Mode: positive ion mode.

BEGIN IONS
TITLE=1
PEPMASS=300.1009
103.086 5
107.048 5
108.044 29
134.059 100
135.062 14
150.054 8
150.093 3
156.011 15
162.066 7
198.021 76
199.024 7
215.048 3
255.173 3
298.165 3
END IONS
C12H18N3O4S+; most likely C12H17N3O4S as [M+H]+. No structure assigned. Likely class: Benzene and substituted derivatives. (p = 0.82). Retention time: 1.8 min.

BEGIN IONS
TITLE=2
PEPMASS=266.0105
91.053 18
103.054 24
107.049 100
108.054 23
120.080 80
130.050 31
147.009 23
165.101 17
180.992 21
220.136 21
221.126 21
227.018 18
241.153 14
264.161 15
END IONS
Small ions: 103.054 C8H7+. No formula scored well. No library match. Retention time: 1.9 min.

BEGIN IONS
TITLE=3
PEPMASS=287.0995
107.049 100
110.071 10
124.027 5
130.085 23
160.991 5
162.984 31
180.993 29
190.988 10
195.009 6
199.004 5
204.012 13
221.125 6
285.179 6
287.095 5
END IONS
C13H16N2NaO4+; most likely C13H16N2O4 as [M+Na]+. No structure assigned. Another ion of the same compound would help confirm this. (p = 0.77). Retention time: 1.9 min.

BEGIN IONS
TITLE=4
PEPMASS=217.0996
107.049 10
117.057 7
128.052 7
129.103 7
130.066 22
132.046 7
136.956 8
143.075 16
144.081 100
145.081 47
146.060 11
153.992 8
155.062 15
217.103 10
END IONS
Small ions: 129.103 C6H13N2O+. No formula scored well. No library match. Retention time: 1.9 min.

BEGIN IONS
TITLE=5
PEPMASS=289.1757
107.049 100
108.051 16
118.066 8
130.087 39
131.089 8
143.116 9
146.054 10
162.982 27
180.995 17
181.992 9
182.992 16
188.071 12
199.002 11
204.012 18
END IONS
Small ions: 130.087 C6H12NO2+, 118.066 C8H8N+. No formula scored well. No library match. Retention time: 2.0 min.

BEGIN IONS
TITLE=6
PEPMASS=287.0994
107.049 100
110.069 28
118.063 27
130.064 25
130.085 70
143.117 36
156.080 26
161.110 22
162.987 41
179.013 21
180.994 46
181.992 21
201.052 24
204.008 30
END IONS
Ion formula probably C13H16N2NaO4+. (p = 0.66). Retention time: 2.0 min.

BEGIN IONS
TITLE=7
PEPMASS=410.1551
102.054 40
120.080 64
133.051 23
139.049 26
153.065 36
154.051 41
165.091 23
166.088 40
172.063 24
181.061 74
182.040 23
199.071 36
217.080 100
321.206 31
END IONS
Ion formula probably C18H24N3O8+. (p = 0.58). Retention time: 2.1 min.
Possible structures for C18H23N3O8 [M+H]+ (probability): 0.17 Glu-Asp-Phe, NC(CCC(=O)O)C(=O)NC(CC(=O)O)C(=O)NC(Cc1ccccc1)C(=O)O; 0.10 Asp-Glu-Phe, NC(CC(=O)O)C(=O)NC(CCC(=O)O)C(=O)NC(Cc1ccccc1)C(=O)O; 0.73 none of these

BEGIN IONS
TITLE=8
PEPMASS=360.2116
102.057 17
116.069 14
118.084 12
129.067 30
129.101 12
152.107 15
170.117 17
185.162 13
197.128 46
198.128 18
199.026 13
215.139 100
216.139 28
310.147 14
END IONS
C16H30N3O6+; most likely C16H29N3O6 as [M+H]+. No structure assigned. This scan alone may not settle the call. (p = 0.86). Retention time: 2.2 min.

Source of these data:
Organisms in the study include: Homo sapiens, Rattus norvegicus
MS platform: maXis
Preparation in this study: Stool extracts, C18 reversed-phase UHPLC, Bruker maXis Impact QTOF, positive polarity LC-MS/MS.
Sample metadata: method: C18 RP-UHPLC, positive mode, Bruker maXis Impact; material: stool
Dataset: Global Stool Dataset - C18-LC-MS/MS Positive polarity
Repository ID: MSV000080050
